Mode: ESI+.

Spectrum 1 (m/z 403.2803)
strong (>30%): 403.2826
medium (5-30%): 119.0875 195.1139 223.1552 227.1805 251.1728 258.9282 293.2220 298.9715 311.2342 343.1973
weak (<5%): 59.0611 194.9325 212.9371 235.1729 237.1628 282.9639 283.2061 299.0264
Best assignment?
Tentative composition C25H39O4+. This scan alone may not settle the call. Eluted at 127 s.

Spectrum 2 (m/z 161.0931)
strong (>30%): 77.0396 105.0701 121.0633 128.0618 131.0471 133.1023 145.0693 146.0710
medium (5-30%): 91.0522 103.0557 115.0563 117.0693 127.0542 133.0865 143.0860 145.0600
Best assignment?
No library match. No formula scored well. Fragments with one fitting formula: 145.0600 C5H9N2O3+, 133.0865 C6H13O3+, 117.0693 C9H9+, 105.0701 C8H9+. Eluted at 160 s.

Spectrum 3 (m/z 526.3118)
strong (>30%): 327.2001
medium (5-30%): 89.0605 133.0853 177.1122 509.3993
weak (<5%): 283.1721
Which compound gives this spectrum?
Tentative composition C24H49NO9P+. Eluted at 118 s.

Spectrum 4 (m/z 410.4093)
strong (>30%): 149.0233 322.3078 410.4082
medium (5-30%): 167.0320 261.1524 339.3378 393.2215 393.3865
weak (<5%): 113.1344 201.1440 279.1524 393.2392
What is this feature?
C25H52N3O+; most likely C25H51N3O as [M+H]+. No structure assigned. Eluted at 215 s.

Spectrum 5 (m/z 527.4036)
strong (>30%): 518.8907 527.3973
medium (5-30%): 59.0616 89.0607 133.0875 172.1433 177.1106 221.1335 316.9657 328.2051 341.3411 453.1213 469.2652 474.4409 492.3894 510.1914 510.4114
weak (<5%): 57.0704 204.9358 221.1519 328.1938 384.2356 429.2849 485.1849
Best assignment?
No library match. No formula scored well. Fragments with one fitting formula: 172.1433 C8H18N3O+, 89.0607 C4H9O2+. Eluted at 226 s.

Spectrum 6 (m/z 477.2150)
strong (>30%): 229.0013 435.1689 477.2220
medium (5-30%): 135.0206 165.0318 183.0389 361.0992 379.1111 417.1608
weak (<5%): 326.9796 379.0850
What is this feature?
Tentative composition C22H39O7P2+. (p = 0.74). Eluted at 242 s.
Assigned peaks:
135.0206 C4H8O3P+
165.0318 C5H10O4P+
229.0013 C5H11O6P2+
417.1608 C19H31O6P2+ loss of C3H8O
435.1689 C19H33O7P2+ loss of C3H6

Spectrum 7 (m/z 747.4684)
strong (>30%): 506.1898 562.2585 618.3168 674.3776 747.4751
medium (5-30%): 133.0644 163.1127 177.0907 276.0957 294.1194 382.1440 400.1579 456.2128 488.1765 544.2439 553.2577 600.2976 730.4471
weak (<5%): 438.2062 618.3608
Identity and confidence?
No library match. No formula scored well. Mass differences fit NH3 to 730.4471. Fragments with one fitting formula: 163.1127 C11H15O+. Eluted at 213 s.

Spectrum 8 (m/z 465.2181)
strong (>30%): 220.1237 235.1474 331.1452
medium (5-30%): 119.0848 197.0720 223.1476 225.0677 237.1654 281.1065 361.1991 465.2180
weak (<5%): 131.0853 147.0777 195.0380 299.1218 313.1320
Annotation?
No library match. Candidate ion formulas, none certain: C27H33N2O3S+ 0.42. Fragments with one fitting formula: 119.0848 C9H11+. Eluted at 148 s.

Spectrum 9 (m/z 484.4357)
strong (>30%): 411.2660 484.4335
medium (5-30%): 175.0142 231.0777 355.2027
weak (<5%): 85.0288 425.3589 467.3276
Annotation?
Tentative composition C29H58NO4+. Eluted at 243 s.

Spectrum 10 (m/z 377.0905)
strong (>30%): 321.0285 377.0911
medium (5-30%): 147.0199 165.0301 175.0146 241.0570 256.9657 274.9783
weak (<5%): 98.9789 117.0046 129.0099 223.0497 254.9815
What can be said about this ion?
Reads as iron adduct ion (FeC17H23NO5+). (p = 0.82). Eluted at 130 s.

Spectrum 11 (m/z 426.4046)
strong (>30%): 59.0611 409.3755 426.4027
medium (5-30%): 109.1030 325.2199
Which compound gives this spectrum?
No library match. Candidate ion formulas, none certain: C25H52N3O2+ 0.60. The first would be C25H51N3O2 as [M+H]+. Under C25H52N3O2+: main product ions: 409.3755 C25H49N2O2+, 59.0611 C2H7N2+. Eluted at 203 s.

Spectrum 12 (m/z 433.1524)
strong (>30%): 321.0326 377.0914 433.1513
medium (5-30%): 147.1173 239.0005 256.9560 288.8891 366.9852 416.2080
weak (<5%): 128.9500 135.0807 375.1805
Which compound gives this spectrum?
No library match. No formula scored well. Mass differences fit C4H8 to 377.0914. Fragments with one fitting formula: 147.1173 C11H15+. Eluted at 176 s.

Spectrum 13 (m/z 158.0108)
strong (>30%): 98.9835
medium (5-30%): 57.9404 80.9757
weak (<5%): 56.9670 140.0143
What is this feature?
Likely inorganic or metal-containing ion. (p = 0.80). Eluted at 211 s.

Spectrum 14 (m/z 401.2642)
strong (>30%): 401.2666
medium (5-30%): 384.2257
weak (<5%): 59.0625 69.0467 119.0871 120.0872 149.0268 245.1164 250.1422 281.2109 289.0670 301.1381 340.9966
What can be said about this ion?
Ion formula C23H38NaO4+; adduct and structure open. This ion alone may not settle the call. Eluted at 138 s.

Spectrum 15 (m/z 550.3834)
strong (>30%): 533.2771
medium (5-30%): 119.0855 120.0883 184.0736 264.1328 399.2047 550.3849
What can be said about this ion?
Ion formula C28H57NO7P+; adduct and structure open. Some main peaks are unassigned, so the spectrum may be mixed. Eluted at 156 s.

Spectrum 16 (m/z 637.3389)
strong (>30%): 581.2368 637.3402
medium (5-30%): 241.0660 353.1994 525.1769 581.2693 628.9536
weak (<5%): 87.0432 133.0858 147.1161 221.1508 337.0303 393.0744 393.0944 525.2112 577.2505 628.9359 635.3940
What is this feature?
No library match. No formula scored well. Fragments with one fitting formula: 147.1161 C11H15+, 87.0432 C4H7O2+. Eluted at 210 s.

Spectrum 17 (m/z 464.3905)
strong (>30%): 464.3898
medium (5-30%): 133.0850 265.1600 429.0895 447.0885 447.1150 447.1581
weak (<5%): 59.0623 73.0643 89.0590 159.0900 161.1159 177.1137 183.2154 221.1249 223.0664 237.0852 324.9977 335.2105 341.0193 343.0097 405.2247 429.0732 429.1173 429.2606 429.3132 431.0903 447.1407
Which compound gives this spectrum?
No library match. No formula scored well. Fragments with one fitting formula: 89.0590 C4H9O2+. Eluted at 189 s.

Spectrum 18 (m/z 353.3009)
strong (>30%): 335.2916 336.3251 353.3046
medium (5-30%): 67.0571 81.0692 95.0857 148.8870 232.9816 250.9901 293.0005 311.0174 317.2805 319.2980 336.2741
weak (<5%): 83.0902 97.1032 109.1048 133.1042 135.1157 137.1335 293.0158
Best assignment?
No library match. No formula scored well. Mass differences fit H2O to 335.2916, 2 H2O to 317.2805. Fragments with one fitting formula: 95.0857 C7H11+, 81.0692 C6H9+. Eluted at 113 s.

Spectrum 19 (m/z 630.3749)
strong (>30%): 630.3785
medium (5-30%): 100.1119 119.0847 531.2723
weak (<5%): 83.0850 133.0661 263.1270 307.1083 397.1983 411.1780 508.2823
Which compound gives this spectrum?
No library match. Candidate ion formulas, none certain: C32H57NO9P+ 0.27. Fragments with one fitting formula: 100.1119 C6H14N+. Eluted at 131 s.

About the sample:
Run type: pooled QC
Method: positive ion mode
Project: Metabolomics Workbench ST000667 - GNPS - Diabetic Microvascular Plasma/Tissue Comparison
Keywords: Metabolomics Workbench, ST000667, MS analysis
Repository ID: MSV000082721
